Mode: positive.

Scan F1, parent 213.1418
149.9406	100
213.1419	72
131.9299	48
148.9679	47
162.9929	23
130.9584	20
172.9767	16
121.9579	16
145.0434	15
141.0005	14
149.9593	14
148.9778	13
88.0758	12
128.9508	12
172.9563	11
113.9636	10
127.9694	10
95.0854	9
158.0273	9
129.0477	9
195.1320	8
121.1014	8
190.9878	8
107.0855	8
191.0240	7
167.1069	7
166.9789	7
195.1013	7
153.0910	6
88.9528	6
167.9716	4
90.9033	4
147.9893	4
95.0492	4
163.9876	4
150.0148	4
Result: No formula scored well. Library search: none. Retention 4.4 min.

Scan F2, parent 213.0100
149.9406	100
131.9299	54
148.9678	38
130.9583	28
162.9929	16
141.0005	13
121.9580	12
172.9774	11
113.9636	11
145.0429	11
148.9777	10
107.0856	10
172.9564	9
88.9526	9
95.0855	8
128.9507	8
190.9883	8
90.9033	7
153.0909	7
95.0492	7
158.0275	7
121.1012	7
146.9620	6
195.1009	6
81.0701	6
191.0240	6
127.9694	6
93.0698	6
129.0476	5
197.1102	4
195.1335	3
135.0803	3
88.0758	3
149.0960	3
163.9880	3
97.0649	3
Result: Likely inorganic or metal-containing ion. Retention 4.5 min.

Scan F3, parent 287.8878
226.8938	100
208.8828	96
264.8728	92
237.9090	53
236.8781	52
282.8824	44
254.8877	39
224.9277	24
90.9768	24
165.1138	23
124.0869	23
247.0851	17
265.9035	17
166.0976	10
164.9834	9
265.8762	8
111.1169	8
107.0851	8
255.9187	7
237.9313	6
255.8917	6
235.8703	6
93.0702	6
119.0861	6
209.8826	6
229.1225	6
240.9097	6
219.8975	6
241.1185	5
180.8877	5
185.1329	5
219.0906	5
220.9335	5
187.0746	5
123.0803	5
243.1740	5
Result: Likely inorganic or metal-containing ion. Retention 4.4 min.

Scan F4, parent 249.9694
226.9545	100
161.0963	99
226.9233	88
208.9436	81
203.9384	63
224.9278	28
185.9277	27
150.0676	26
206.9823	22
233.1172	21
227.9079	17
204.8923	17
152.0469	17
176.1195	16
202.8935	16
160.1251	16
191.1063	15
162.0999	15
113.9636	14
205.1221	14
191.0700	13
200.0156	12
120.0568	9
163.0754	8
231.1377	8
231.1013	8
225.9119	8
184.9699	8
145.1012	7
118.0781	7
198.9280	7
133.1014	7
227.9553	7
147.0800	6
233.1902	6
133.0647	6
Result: Likely inorganic or metal-containing ion. Retention 4.4 min.

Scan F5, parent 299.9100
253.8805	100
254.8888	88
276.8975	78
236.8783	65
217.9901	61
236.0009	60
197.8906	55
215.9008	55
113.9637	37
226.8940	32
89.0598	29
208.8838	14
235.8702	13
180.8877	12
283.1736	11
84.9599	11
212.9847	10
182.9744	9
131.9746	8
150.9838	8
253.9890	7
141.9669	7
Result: Likely inorganic or metal-containing ion. Retention 4.4 min.

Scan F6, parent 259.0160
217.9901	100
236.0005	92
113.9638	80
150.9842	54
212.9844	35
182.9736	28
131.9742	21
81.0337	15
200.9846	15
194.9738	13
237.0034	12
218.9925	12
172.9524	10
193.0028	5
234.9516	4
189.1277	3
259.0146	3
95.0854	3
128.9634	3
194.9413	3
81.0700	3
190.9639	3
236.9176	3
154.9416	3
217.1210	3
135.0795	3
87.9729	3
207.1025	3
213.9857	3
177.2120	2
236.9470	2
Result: Likely inorganic or metal-containing ion. Retention 4.4 min.

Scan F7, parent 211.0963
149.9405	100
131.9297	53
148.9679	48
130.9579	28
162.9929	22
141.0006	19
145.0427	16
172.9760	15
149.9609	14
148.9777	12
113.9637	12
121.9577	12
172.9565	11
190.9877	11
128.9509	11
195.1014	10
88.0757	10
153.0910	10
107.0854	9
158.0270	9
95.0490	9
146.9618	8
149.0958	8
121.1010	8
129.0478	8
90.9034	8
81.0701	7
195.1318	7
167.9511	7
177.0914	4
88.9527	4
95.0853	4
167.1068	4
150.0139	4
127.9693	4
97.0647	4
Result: Best ion formula, uncertain: C11H15O4+. Some main peaks are unassigned, so the spectrum may be mixed. Retention 4.5 min.

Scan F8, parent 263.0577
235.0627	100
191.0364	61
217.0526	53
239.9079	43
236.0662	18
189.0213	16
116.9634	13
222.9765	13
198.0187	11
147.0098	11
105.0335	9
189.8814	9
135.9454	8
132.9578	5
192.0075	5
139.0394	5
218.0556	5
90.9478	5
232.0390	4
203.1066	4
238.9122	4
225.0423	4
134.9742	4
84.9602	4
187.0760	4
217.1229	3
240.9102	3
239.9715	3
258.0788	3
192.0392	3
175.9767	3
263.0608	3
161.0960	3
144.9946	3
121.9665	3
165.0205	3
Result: Losses from the precursor: CO to 235.0627, CH2O2 to 217.0526. Formula candidates: C13H12ClN2O2+ (score 0.81, explains 54%); C10H15O6S+ (score 0.14, explains 59%). Top candidate: [M+H]+ of C13H11ClN2O2. Under C13H12ClN2O2+: assigned ions: 235.0627 C12H12ClN2O+, 225.0423 C10H10ClN2O2+, 217.0526 C12H10ClN2+, 191.0364 C10H8ClN2+, 189.0213 C10H6ClN2+, 105.0335 C7H5O+. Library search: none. Retention 4.3 min.

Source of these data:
MS platform: Q Exactive
Study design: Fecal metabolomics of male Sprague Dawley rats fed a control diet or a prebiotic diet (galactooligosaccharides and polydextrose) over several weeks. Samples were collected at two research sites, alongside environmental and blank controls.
Run type: blank
Dataset: ONR RatStudy
